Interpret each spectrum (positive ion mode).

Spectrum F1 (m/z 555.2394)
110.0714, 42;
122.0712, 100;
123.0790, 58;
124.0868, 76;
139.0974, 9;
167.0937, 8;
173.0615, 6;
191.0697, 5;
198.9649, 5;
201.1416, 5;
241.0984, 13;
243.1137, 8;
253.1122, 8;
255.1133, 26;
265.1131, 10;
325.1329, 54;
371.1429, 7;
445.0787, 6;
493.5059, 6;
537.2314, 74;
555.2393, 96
By mass alone: 139.0974 C6H11N4+, 124.0868 C6H10N3+, 122.0712 C6H8N3+, 110.0714 C5H8N3+. Often a marker: 110.0714 (histidine immonium); isomers are possible. RT = 4.0 min

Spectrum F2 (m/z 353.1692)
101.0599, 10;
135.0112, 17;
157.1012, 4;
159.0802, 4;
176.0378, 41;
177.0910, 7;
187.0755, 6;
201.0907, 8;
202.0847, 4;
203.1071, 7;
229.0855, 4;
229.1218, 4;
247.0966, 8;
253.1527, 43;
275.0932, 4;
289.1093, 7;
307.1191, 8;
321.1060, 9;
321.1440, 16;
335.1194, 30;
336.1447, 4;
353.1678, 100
Best ion formula, uncertain: C15H26N2NaO6+. A better scan would help confirm this. RT = 4.0 min

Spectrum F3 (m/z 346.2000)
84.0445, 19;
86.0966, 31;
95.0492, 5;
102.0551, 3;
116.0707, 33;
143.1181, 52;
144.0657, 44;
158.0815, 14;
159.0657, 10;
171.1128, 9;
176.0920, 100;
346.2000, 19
By mass alone: 158.0815 C7H12NO3+, 144.0657 C6H10NO3+, 143.1181 C7H15N2O+, 116.0707 C5H10NO2+, 95.0492 C6H7O+, 86.0966 C5H12N+, 84.0445 C4H6NO+. Often a marker: 86.0966 (leucine or isoleucine immonium), 84.0445 (glutamate or glutamine fragment); isomers are possible. RT = 4.1 min

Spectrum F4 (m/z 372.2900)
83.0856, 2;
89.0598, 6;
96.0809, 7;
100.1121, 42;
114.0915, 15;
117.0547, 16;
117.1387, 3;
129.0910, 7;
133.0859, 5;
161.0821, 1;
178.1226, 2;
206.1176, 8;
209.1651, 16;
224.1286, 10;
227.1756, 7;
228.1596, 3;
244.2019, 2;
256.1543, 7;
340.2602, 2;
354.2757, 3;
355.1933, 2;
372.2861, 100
By mass alone: 133.0859 C6H13O3+, 129.0910 C7H13O2+, 117.1387 C6H17N2+, 117.0547 C5H9O3+, 114.0915 C6H12NO+, 100.1121 C6H14N+, 96.0809 C6H10N+, 89.0598 C4H9O2+. RT = 4.1 min

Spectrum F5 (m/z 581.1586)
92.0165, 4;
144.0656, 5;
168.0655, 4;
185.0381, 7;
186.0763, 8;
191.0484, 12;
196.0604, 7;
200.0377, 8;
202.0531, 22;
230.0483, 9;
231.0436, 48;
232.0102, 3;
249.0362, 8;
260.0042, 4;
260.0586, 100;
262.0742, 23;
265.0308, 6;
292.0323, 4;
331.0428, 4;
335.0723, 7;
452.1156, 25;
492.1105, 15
Ranked ion formulas (unconfirmed): C29H29N2O9S+ (96% of fragment height). Precursor loses C5H7NO3 to 452.1156. RT = 4.1 min

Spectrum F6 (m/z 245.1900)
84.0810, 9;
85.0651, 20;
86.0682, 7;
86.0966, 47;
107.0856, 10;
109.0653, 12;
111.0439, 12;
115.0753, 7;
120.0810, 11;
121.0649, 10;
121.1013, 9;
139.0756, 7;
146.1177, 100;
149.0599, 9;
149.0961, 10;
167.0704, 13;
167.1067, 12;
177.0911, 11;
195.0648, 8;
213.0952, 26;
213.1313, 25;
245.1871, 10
By mass alone: 149.0961 C10H13O+, 121.1013 C9H13+, 121.0649 C8H9O+, 109.0653 C7H9O+, 107.0856 C8H11+, 85.0651 C5H9O+. RT = 4.3 min

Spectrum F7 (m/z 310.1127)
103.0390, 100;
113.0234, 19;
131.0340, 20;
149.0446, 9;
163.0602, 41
Likely formula C11H16O9 ([M+NH4]+, ion C11H20NO9+). RT = 4.3 min.
Assigned peaks: 163.0602 = C6H11O5+; 149.0446 = C5H9O5+; 131.0340 = C5H7O4+; 113.0234 = C5H5O3+; 103.0390 = C4H7O3+

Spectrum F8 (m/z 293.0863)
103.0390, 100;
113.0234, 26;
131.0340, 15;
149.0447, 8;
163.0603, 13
Likely formula C11H16O9 ([M+H]+, ion C11H17O9+). RT = 4.3 min.
Possible structures for C11H16O9 [M+H]+ (probability): COC(=O)CC(OC(=O)CC(O)C(=O)OC)C(=O)OC (in silico) 16%; other 84%
Assigned peaks: 163.0603 = C6H11O5+; 149.0447 = C5H9O5+; 131.0340 = C5H7O4+; 113.0234 = C5H5O3+; 103.0390 = C4H7O3+

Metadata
Sample origin: Pseudo-nitzschia delicatissima
MS platform: Q-Exactive
Material: culture dissolved organic matter
Extract: unfiltered
Project: Pseudonitzschia Metabolomes
MassIVE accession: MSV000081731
